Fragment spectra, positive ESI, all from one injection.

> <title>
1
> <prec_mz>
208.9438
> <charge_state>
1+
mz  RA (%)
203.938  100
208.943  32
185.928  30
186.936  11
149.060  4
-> Reads as inorganic or metal-containing ion. tR 3.0 min.

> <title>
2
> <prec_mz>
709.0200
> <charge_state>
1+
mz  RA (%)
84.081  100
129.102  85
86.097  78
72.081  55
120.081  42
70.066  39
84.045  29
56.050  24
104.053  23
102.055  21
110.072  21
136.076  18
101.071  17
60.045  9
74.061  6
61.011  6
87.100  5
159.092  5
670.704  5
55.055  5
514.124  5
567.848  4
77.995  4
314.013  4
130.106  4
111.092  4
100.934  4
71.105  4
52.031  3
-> Low-mass fragments fit 159.092 C10H11N2+, 129.102 C6H13N2O+, 120.081 C8H10N+, 102.055 C4H8NO2+, 101.071 C4H9N2O+, 86.097 C5H12N+, 84.081 C5H10N+, 84.045 C4H6NO+, 74.061 C3H8NO+, 72.081 C4H10N+, 70.066 C4H8N+, 60.045 C2H6NO+, 56.050 C3H6N+. No formula scored well. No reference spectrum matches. tR 4.0 min.

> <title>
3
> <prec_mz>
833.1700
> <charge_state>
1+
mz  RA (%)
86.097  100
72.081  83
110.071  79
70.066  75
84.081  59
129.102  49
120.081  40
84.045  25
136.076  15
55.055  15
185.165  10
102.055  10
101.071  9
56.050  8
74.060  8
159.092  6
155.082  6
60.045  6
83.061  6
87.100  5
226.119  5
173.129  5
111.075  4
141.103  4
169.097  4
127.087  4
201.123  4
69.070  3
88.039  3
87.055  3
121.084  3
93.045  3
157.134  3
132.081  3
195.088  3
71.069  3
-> Low-mass fragments fit 159.092 C10H11N2+, 155.082 C7H11N2O2+, 136.076 C8H10NO+, 129.102 C6H13N2O+, 120.081 C8H10N+, 102.055 C4H8NO2+, 101.071 C4H9N2O+, 86.097 C5H12N+, 84.081 C5H10N+, 84.045 C4H6NO+, 83.061 C4H7N2+, 74.060 C3H8NO+, 72.081 C4H10N+, 70.066 C4H8N+, 60.045 C2H6NO+, 56.050 C3H6N+, 55.055 C4H7+. No formula scored well. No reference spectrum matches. tR 4.5 min.

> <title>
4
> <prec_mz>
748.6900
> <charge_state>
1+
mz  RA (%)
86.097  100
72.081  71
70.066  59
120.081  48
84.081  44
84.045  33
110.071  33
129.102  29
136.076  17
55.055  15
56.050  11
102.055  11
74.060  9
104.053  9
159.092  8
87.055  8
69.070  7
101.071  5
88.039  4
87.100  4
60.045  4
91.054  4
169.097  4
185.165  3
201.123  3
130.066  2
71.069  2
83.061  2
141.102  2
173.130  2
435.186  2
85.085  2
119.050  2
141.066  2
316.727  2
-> Low-mass fragments fit 159.092 C10H11N2+, 136.076 C8H10NO+, 129.102 C6H13N2O+, 120.081 C8H10N+, 110.071 C5H8N3+, 102.055 C4H8NO2+, 87.055 C3H7N2O+, 86.097 C5H12N+, 84.081 C5H10N+, 84.045 C4H6NO+, 74.060 C3H8NO+, 72.081 C4H10N+, 70.066 C4H8N+, 69.070 C5H9+, 56.050 C3H6N+, 55.055 C4H7+. Ranked ion formulas (unconfirmed): C46H90N3O4+ (95% of fragment height). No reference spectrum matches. tR 4.9 min.

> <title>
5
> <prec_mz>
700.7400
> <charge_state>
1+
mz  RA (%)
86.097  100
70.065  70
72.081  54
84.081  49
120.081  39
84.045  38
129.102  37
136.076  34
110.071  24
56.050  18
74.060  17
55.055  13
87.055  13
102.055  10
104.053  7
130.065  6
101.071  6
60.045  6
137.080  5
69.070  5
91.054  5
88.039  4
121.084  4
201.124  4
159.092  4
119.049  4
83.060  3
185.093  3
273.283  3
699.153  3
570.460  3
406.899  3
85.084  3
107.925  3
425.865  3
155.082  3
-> Low-mass fragments fit 130.065 C9H8N+, 129.102 C6H13N2O+, 120.081 C8H10N+, 110.071 C5H8N3+, 102.055 C4H8NO2+, 101.071 C4H9N2O+, 87.055 C3H7N2O+, 86.097 C5H12N+, 84.081 C5H10N+, 84.045 C4H6NO+, 74.060 C3H8NO+, 72.081 C4H10N+, 70.065 C4H8N+, 69.070 C5H9+, 60.045 C2H6NO+, 56.050 C3H6N+, 55.055 C4H7+. No formula scored well. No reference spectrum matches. tR 5.1 min.

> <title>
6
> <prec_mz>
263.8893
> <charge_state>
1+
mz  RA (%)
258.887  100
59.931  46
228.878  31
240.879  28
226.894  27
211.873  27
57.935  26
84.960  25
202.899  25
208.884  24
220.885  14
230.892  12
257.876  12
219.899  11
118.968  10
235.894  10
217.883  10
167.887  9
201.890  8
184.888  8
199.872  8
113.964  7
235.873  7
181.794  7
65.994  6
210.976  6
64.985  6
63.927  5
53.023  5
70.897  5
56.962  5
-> Reads as inorganic or metal-containing ion. tR 11.9 min.

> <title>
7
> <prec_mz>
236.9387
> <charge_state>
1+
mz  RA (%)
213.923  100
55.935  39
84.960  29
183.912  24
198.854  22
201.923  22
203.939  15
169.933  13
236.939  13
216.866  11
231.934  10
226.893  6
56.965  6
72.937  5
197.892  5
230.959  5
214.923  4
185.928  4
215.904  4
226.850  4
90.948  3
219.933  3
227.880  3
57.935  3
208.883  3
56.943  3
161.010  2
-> Reads as inorganic or metal-containing ion. tR 12.0 min.

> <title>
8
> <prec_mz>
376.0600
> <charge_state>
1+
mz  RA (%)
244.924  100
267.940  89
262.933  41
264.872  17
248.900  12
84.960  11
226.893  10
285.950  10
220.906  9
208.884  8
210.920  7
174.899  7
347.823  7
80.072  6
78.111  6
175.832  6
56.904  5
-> Reads as inorganic or metal-containing ion. tR 12.0 min.

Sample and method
Organism: Mus musculus
Mass spectrometer: Q Exactive
Study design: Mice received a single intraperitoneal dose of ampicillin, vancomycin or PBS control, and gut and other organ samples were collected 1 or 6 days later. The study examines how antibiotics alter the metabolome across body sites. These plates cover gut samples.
Material: esophagus
Extract: methanol-water (1:1)
Method: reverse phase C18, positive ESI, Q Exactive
Data set: ABX 3D Mouse Plates 1-16
Tags: 3DMouse
